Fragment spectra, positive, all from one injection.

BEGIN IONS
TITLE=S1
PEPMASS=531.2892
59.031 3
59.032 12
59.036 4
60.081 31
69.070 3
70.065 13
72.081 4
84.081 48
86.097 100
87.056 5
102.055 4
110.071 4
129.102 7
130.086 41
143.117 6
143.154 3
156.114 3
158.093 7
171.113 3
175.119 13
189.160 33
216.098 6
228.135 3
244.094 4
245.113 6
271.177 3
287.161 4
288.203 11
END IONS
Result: Formula candidates: C21H39N8O8+, score 0.99. The first would be C21H38N8O8 as [M+H]+. Assuming C21H39N8O8+: peaks explained: 288.203 C12H26N5O3+, 245.113 C10H17N2O5+, 216.098 C8H14N3O4+, 189.160 C9H21N2O2+, 175.119 C6H15N4O2+, 158.093 C6H12N3O2+, 143.117 C7H15N2O+, 130.086 C6H12NO2+, 129.102 C6H13N2O+, 102.055 C4H8NO2+, 87.056 C3H7N2O+, 86.097 C5H12N+, 84.081 C5H10N+, 72.081 C4H10N+, 70.065 C4H8N+, 60.081 C3H10N+. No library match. The spectrum may be mixed. RT = 9.0 min Collision energy 30.

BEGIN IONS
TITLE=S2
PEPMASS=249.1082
56.050 9 C3H6N+
74.060 44 C3H8NO+
84.045 38 C4H6NO+
102.055 35 C4H8NO2+
120.066 100 C4H10NO3+
130.050 15 C5H8NO3+
140.071 4 C7H10NO2+
185.092 6 C8H13N2O3+ loss of CH2O2 + H2O
186.076 12 C8H12NO4+ loss of CH5NO2
231.098 25 C9H15N2O5+ loss of H2O
232.082 12 C9H14NO6+ loss of NH3
249.108 28 C9H17N2O6+ precursor
END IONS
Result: Likely gamma-glutamylthreonine, CC(O)C(NC(=O)CCC(N)C(=O)O)C(=O)O (C9H16N2O6, [M+H]+). RT = 8.9 min Collision energy 30.
Structure candidates for C9H16N2O6 [M+H]+, most likely first: gamma-glutamylthreonine, CC(O)C(NC(=O)CCC(N)C(=O)O)C(=O)O: 0.77; none of these: 0.23

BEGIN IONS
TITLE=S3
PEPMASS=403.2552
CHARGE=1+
55.055 1 C4H7+
60.056 1
60.081 1 C3H10N+
70.065 4 C4H8N+
72.081 22 C4H10N+
84.081 13 C5H10N+
86.097 4 C5H12N+
116.071 1 C5H10NO2+
117.102 3 C5H13N2O+
130.088 1
158.094 2
167.156 1
175.119 5 C6H15N4O2+
183.114 1
183.150 4 C10H19N2O+
189.161 1 C9H21N2O2+
199.146 1
201.124 1 C9H17N2O3+
208.143 2
211.145 3 C11H19N2O2+
229.156 2 C11H21N2O3+
245.113 8 C10H17N2O5+
253.193 2
270.218 6 C14H28N3O2+
274.190 1
288.229 9 C14H30N3O3+
344.183 2 C15H26N3O6+ loss of C3H9N
403.258 100 C18H35N4O6+ precursor
END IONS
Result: Best ion formula, uncertain: C18H35N4O6+. RT = 9.0 min Collision energy 30.

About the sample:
MS platform: Thermo Q Exactive HF hybrid Orbitrap
Preparation in this study: Intestinal content lysed in acetonitrile/methanol/ammonium bicarbonate, protein precipitated with methanol, MTBE liquid-liquid extraction, hydrophilic phase analysed by HILIC ( XBridge BEH Amide) on Q Exactive HF, positive mode.
Run details: run type: pooled QC; chromatography: HILIC; XBridge BEH Amide (100 x 2.1mm,2.5um); material: Feces
Title: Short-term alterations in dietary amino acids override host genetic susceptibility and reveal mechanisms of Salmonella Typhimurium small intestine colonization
